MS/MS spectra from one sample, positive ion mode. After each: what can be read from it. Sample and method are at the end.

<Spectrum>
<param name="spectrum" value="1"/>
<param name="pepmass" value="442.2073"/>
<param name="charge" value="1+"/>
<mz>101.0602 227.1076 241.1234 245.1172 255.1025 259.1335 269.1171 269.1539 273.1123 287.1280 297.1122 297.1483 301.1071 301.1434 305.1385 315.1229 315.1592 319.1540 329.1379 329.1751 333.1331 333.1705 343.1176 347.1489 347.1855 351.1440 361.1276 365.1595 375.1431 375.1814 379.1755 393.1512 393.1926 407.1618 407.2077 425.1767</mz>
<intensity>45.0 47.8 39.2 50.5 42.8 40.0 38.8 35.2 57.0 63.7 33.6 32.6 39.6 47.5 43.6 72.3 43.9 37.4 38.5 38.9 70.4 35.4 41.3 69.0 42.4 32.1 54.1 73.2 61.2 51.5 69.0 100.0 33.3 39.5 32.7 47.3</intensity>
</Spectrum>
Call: Ion C21H32NO9+, likely [M+NH4]+ of C21H28O9; structure open. Confidence 0.99. Retention 491 s.
Peak formulas, by exact mass: 379.1755 = C20H27O7+ | 365.1595 = C19H25O7+ | 351.1440 = C18H23O7+ | 347.1855 = C20H27O5+ | 347.1489 = C19H23O6+ | 343.1176 = C19H19O6+ | 333.1705 = C19H25O5+ | 333.1331 = C18H21O6+ | 329.1751 = C20H25O4+ | 329.1379 = C19H21O5+ | 319.1540 = C18H23O5+ | 315.1592 = C19H23O4+ | 315.1229 = C18H19O5+ | 305.1385 = C17H21O5+ | 301.1434 = C18H21O4+ | 297.1483 = C19H21O3+ | 297.1122 = C18H17O4+ | 269.1539 = C18H21O2+ | 259.1335 = C16H19O3+ | 245.1172 = C15H17O3+ | 241.1234 = C16H17O2+ | 227.1076 = C15H15O2+ | 101.0602 = C5H9O2+

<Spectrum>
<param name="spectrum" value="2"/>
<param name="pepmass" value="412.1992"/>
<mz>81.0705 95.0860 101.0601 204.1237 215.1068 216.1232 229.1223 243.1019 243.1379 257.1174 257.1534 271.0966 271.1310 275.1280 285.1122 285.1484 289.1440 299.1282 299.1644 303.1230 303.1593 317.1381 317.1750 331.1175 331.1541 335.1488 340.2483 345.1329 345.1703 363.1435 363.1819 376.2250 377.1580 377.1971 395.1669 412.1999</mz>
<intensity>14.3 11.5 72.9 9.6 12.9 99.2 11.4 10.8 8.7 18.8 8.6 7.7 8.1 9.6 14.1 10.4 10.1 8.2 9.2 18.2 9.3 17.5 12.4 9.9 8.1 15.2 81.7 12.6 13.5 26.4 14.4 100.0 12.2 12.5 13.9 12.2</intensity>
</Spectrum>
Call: Low-mass fragments fit 101.0601 C5H9O2+, 95.0860 C7H11+, 81.0705 C6H9+. No confident formula. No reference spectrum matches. Retention 498 s.

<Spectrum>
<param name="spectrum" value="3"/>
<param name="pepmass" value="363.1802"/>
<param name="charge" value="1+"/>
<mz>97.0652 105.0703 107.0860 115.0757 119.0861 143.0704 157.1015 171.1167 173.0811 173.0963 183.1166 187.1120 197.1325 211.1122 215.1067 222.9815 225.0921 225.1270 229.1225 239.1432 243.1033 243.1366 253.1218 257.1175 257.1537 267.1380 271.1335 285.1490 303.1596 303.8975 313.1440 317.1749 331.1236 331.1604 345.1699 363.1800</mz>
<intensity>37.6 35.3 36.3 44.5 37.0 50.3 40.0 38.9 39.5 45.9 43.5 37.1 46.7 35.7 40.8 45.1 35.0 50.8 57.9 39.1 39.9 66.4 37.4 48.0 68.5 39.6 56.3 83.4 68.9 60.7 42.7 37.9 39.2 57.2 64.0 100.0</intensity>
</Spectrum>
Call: Ion C20H27O6+, likely [M+H]+ of C20H26O6; structure open. Confidence 0.89. Retention 496 s.
Peak formulas, by exact mass: 363.1800 = C20H27O6+ precursor | 345.1699 = C20H25O5+ | 317.1749 = C19H25O4+ | 313.1440 = C19H21O4+ | 303.1596 = C18H23O4+ | 285.1490 = C18H21O3+ | 271.1335 = C17H19O3+ | 267.1380 = C18H19O2+ | 257.1537 = C17H21O2+ | 257.1175 = C16H17O3+ | 239.1432 = C17H19O+ | 229.1225 = C15H17O2+ | 215.1067 = C14H15O2+ | 211.1122 = C15H15O+ | 197.1325 = C15H17+ | 187.1120 = C13H15O+ | 183.1166 = C14H15+ | 173.0963 = C12H13O+ | 173.0811 = C8H13O4+ | 171.1167 = C13H15+ | 157.1015 = C12H13+ | 143.0704 = C7H11O3+ | 119.0861 = C9H11+ | 115.0757 = C6H11O2+ | 107.0860 = C8H11+ | 105.0703 = C8H9+ | 97.0652 = C6H9O+

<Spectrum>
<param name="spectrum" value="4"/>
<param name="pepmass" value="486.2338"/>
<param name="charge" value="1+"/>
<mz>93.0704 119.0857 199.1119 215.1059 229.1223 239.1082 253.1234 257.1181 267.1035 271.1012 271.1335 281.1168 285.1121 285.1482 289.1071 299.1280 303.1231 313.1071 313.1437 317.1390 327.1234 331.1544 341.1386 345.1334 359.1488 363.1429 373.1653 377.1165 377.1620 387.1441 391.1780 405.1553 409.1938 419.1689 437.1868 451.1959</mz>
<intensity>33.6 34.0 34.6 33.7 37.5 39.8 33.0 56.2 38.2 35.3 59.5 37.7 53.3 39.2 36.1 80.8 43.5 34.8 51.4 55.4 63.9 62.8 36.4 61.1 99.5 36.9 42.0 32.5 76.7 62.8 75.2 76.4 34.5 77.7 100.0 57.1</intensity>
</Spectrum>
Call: Composition C23H36NO10+; not identified further. Retention 495 s.

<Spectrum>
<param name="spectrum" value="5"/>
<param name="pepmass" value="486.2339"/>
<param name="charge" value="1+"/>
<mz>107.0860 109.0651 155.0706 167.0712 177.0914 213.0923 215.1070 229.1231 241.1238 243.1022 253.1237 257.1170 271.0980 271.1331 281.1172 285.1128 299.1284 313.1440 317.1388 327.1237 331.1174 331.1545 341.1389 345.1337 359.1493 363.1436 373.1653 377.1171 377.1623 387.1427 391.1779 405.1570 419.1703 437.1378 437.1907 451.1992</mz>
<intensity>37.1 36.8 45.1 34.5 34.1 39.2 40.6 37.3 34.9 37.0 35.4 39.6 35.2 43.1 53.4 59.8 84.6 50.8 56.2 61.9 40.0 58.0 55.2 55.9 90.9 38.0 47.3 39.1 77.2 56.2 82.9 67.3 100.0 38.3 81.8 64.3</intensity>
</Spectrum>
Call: Ion C23H36NO10+, likely [M+NH4]+ of C23H32O10; structure open. Retention 483 s.

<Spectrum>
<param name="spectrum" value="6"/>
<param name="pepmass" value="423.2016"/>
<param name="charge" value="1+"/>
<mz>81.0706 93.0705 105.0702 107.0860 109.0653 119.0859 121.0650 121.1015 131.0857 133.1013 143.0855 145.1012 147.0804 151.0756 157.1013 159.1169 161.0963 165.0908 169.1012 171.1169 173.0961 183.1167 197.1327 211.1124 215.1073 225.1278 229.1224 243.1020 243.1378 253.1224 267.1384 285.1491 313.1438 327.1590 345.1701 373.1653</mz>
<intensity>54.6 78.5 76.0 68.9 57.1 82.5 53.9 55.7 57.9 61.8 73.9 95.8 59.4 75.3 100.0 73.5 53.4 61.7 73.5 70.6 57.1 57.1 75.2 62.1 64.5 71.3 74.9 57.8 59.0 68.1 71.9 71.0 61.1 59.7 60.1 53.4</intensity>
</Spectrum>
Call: Ion C22H31O8+, likely [M+H]+ of C22H30O8; structure open. Confidence 0.77. Retention 488 s.
Peak formulas, by exact mass: 373.1653 = C21H25O6+ | 345.1701 = C20H25O5+ | 327.1590 = C20H23O4+ | 313.1438 = C19H21O4+ | 285.1491 = C18H21O3+ | 243.1378 = C16H19O2+ | 243.1020 = C15H15O3+ | 229.1224 = C15H17O2+ | 225.1278 = C16H17O+ | 215.1073 = C14H15O2+ | 211.1124 = C15H15O+ | 197.1327 = C15H17+ | 183.1167 = C14H15+ | 173.0961 = C12H13O+ | 171.1169 = C13H15+ | 169.1012 = C13H13+ | 165.0908 = C10H13O2+ | 161.0963 = C11H13O+ | 159.1169 = C12H15+ | 157.1013 = C12H13+ | 151.0756 = C9H11O2+ | 147.0804 = C10H11O+ | 145.1012 = C11H13+ | 143.0855 = C11H11+ | 133.1013 = C10H13+ | 131.0857 = C10H11+ | 121.1015 = C9H13+ | 121.0650 = C8H9O+ | 119.0859 = C9H11+ | 109.0653 = C7H9O+ | 107.0860 = C8H11+ | 105.0702 = C8H9+ | 93.0705 = C7H9+ | 81.0706 = C6H9+

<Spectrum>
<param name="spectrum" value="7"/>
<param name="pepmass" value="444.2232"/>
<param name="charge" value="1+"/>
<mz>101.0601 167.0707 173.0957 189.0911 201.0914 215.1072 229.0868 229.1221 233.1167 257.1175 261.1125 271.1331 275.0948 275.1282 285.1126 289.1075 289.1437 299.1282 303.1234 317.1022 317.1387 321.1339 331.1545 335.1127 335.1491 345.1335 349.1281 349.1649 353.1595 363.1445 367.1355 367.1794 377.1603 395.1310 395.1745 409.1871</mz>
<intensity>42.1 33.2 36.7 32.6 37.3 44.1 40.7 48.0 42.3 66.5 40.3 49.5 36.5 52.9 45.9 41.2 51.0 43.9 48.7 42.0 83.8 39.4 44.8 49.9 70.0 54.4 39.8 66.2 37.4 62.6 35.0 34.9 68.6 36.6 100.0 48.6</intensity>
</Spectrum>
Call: Ion C21H34NO9+, likely [M+NH4]+ of C21H30O9; structure open. Confidence 0.99. Retention 491 s.
Peak formulas, by exact mass: 409.1871 = C21H29O8+ | 377.1603 = C20H25O7+ | 363.1445 = C19H23O7+ | 353.1595 = C18H25O7+ | 349.1649 = C19H25O6+ | 349.1281 = C18H21O7+ | 345.1335 = C19H21O6+ | 335.1491 = C18H23O6+ | 331.1545 = C19H23O5+ | 317.1387 = C18H21O5+ | 299.1282 = C18H19O4+ | 229.1221 = C15H17O2+ | 229.0868 = C14H13O3+ | 215.1072 = C14H15O2+ | 201.0914 = C13H13O2+ | 189.0911 = C12H13O2+ | 173.0957 = C12H13O+ | 167.0707 = C9H11O3+ | 101.0601 = C5H9O2+

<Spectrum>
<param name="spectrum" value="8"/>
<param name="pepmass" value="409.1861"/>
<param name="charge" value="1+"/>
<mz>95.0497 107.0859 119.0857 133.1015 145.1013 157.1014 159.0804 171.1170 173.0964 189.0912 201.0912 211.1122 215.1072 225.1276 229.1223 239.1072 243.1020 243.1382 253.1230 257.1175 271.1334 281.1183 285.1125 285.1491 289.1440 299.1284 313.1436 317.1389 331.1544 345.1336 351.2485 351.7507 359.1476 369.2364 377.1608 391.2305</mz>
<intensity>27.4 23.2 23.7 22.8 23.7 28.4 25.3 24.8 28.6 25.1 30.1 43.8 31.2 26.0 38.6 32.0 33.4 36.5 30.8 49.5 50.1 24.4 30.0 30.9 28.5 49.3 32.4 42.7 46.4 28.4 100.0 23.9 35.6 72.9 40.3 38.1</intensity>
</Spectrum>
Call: Ion C21H29O8+, likely [M+H]+ of C21H28O8; structure open. Confidence 0.97. Retention 487 s.
Peak formulas, by exact mass: 377.1608 = C20H25O7+ | 345.1336 = C19H21O6+ | 331.1544 = C19H23O5+ | 317.1389 = C18H21O5+ | 313.1436 = C19H21O4+ | 299.1284 = C18H19O4+ | 289.1440 = C17H21O4+ | 285.1491 = C18H21O3+ | 281.1183 = C18H17O3+ | 271.1334 = C17H19O3+ | 257.1175 = C16H17O3+ | 243.1382 = C16H19O2+ | 243.1020 = C15H15O3+ | 229.1223 = C15H17O2+ | 225.1276 = C16H17O+ | 215.1072 = C14H15O2+ | 211.1122 = C15H15O+ | 201.0912 = C13H13O2+ | 189.0912 = C12H13O2+ | 173.0964 = C12H13O+ | 171.1170 = C13H15+ | 159.0804 = C11H11O+ | 157.1014 = C12H13+ | 145.1013 = C11H13+ | 133.1015 = C10H13+ | 119.0857 = C9H11+ | 107.0859 = C8H11+ | 95.0497 = C6H7O+

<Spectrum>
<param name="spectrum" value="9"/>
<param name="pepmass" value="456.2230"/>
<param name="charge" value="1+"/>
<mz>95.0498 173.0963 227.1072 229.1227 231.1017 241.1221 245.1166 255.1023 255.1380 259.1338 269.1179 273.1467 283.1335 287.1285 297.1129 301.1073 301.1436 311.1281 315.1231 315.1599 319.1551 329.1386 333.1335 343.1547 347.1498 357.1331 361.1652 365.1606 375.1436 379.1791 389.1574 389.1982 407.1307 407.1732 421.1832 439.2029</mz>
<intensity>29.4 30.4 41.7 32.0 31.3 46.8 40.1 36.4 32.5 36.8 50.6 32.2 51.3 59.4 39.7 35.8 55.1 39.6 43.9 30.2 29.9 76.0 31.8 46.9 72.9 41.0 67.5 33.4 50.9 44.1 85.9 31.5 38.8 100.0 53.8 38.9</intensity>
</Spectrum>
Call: Ion C22H34NO9+, likely [M+NH4]+ of C22H30O9; structure open. Retention 490 s.

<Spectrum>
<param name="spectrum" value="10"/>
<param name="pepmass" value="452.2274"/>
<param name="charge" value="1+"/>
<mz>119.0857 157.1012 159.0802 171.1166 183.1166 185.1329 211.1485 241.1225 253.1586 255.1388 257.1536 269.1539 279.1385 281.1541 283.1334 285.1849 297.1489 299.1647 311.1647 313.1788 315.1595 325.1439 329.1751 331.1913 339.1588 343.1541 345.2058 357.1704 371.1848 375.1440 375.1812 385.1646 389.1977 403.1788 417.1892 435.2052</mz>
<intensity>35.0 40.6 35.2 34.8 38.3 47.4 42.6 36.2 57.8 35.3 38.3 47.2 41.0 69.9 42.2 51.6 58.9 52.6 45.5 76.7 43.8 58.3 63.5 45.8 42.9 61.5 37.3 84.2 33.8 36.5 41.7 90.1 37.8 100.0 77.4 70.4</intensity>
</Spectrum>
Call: Ion C23H34NO8+, likely [M+NH4]+ of C23H30O8; structure open. Likely class: Prenol lipids. Confidence 0.98. Retention 496 s.
Peak formulas, by exact mass: 389.1977 = C22H29O6+ | 385.1646 = C22H25O6+ | 375.1812 = C21H27O6+ | 375.1440 = C20H23O7+ | 357.1704 = C21H25O5+ | 345.2058 = C21H29O4+ | 343.1541 = C20H23O5+ | 339.1588 = C21H23O4+ | 331.1913 = C20H27O4+ | 329.1751 = C20H25O4+ | 325.1439 = C20H21O4+ | 315.1595 = C19H23O4+ | 311.1647 = C20H23O3+ | 299.1647 = C19H23O3+ | 285.1849 = C19H25O2+ | 269.1539 = C18H21O2+ | 257.1536 = C17H21O2+ | 255.1388 = C17H19O2+ | 253.1586 = C18H21O+ | 241.1225 = C16H17O2+ | 211.1485 = C16H19+ | 185.1329 = C14H17+ | 183.1166 = C14H15+ | 171.1166 = C13H15+ | 159.0802 = C11H11O+ | 157.1012 = C12H13+ | 119.0857 = C9H11+

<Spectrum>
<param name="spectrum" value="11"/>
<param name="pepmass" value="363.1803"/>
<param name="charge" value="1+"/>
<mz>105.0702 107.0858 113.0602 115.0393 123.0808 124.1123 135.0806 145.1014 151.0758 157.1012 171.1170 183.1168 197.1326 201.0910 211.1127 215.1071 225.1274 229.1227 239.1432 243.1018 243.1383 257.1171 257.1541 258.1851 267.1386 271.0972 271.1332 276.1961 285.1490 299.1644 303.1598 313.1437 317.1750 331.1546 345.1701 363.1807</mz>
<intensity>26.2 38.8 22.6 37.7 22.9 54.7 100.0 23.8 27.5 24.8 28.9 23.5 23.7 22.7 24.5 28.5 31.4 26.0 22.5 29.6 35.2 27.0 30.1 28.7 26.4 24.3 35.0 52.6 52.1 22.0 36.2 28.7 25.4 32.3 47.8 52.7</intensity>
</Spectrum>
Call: Ion C20H27O6+, likely [M+H]+ of C20H26O6; structure open. Confidence 0.84. Retention 488 s.
Peak formulas, by exact mass: 363.1807 = C20H27O6+ precursor | 345.1701 = C20H25O5+ | 331.1546 = C19H23O5+ | 317.1750 = C19H25O4+ | 313.1437 = C19H21O4+ | 303.1598 = C18H23O4+ | 299.1644 = C19H23O3+ | 285.1490 = C18H21O3+ | 271.1332 = C17H19O3+ | 267.1386 = C18H19O2+ | 257.1541 = C17H21O2+ | 257.1171 = C16H17O3+ | 243.1383 = C16H19O2+ | 243.1018 = C15H15O3+ | 239.1432 = C17H19O+ | 229.1227 = C15H17O2+ | 225.1274 = C16H17O+ | 215.1071 = C14H15O2+ | 211.1127 = C15H15O+ | 201.0910 = C13H13O2+ | 197.1326 = C15H17+ | 183.1168 = C14H15+ | 171.1170 = C13H15+ | 157.1012 = C12H13+ | 151.0758 = C9H11O2+ | 145.1014 = C11H13+ | 135.0806 = C9H11O+ | 123.0808 = C8H11O+ | 115.0393 = C5H7O3+ | 113.0602 = C6H9O2+ | 107.0858 = C8H11+ | 105.0702 = C8H9+

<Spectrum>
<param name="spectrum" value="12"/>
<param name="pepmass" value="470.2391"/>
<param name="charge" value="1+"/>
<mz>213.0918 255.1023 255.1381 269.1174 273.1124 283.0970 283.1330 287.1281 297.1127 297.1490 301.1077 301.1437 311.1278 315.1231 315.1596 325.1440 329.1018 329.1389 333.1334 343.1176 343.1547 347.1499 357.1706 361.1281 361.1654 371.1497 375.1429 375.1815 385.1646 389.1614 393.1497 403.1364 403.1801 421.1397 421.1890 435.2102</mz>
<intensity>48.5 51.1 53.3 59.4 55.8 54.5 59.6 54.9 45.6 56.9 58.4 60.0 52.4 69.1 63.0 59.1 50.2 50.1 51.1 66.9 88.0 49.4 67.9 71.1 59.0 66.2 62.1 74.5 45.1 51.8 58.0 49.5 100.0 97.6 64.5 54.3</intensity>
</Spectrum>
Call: Ion C23H36NO9+, likely [M+NH4]+ of C23H32O9; structure open. Much of the strong signal is not assigned to this ion. Retention 485 s.

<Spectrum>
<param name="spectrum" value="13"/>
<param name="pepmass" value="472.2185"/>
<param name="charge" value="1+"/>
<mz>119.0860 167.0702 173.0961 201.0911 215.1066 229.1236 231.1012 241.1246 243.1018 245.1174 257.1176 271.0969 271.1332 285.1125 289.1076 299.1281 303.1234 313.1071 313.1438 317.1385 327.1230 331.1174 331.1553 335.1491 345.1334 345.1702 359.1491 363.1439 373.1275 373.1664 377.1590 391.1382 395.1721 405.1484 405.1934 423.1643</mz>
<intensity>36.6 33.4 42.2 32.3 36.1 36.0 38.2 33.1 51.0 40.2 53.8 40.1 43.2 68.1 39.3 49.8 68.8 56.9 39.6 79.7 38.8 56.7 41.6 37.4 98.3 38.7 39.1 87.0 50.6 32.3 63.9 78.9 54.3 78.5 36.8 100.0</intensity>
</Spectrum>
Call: Ion C22H34NO10+, likely [M+NH4]+ of C22H30O10; structure open. Confidence 0.97. Retention 492 s.
Peak formulas, by exact mass: 395.1721 = C20H27O8+ | 373.1664 = C21H25O6+ | 363.1439 = C19H23O7+ | 359.1491 = C20H23O6+ | 345.1702 = C20H25O5+ | 345.1334 = C19H21O6+ | 335.1491 = C18H23O6+ | 331.1553 = C19H23O5+ | 327.1230 = C19H19O5+ | 313.1438 = C19H21O4+ | 257.1176 = C16H17O3+ | 245.1174 = C15H17O3+ | 243.1018 = C15H15O3+ | 231.1012 = C14H15O3+ | 229.1236 = C15H17O2+ | 215.1066 = C14H15O2+ | 201.0911 = C13H13O2+ | 173.0961 = C12H13O+ | 167.0702 = C9H11O3+ | 119.0860 = C9H11+

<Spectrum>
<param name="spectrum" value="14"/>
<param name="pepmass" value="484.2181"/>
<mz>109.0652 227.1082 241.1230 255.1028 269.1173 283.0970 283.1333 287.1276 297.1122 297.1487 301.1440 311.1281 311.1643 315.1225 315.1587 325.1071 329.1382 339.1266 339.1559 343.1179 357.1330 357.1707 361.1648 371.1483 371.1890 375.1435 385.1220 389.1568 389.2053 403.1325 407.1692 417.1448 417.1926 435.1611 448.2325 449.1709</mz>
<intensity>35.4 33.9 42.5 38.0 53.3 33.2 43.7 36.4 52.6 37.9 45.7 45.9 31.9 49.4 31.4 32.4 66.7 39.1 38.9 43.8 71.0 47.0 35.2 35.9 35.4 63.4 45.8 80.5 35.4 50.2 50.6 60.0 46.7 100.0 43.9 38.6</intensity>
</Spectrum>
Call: Composition C23H34NO10+; not identified further. This scan alone may not settle the call. Retention 484 s.

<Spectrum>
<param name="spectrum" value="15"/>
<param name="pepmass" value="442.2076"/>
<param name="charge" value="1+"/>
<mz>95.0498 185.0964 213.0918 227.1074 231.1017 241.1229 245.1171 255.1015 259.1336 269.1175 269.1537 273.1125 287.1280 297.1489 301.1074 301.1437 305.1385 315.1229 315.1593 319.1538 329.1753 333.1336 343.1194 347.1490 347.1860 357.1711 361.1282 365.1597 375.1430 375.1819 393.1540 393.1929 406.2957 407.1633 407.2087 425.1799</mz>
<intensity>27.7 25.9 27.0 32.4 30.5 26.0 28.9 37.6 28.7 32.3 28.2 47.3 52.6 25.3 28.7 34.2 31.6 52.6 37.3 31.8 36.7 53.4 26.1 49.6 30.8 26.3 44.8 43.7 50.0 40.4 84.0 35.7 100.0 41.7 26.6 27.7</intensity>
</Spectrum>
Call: Ion C21H32NO9+, likely [M+NH4]+ of C21H28O9; structure open. Confidence 0.97. Retention 485 s.
Peak formulas, by exact mass: 393.1540 = C20H25O8+ | 365.1597 = C19H25O7+ | 361.1282 = C19H21O7+ | 347.1860 = C20H27O5+ | 347.1490 = C19H23O6+ | 343.1194 = C19H19O6+ | 333.1336 = C18H21O6+ | 329.1753 = C20H25O4+ | 319.1538 = C18H23O5+ | 315.1593 = C19H23O4+ | 315.1229 = C18H19O5+ | 305.1385 = C17H21O5+ | 301.1437 = C18H21O4+ | 297.1489 = C19H21O3+ | 269.1537 = C18H21O2+ | 259.1336 = C16H19O3+ | 245.1171 = C15H17O3+ | 241.1229 = C16H17O2+ | 231.1017 = C14H15O3+ | 227.1074 = C15H15O2+ | 213.0918 = C14H13O2+ | 185.0964 = C13H13O+ | 95.0498 = C6H7O+

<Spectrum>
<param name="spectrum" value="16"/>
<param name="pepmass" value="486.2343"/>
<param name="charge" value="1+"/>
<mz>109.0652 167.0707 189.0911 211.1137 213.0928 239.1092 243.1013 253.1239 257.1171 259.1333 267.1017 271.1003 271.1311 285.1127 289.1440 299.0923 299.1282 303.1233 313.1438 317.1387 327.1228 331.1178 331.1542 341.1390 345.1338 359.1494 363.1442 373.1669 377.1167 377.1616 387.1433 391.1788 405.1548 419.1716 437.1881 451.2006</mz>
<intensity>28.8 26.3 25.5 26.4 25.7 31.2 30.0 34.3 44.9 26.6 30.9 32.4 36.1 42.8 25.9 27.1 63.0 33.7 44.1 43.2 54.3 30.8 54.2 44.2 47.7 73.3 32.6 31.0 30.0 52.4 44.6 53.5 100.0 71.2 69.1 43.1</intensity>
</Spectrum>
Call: Ion C23H36NO10+, likely [M+NH4]+ of C23H32O10; structure open. Retention 488 s.

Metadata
Source given for the study: environmental samples
Instrument: Q Exactive
Preparation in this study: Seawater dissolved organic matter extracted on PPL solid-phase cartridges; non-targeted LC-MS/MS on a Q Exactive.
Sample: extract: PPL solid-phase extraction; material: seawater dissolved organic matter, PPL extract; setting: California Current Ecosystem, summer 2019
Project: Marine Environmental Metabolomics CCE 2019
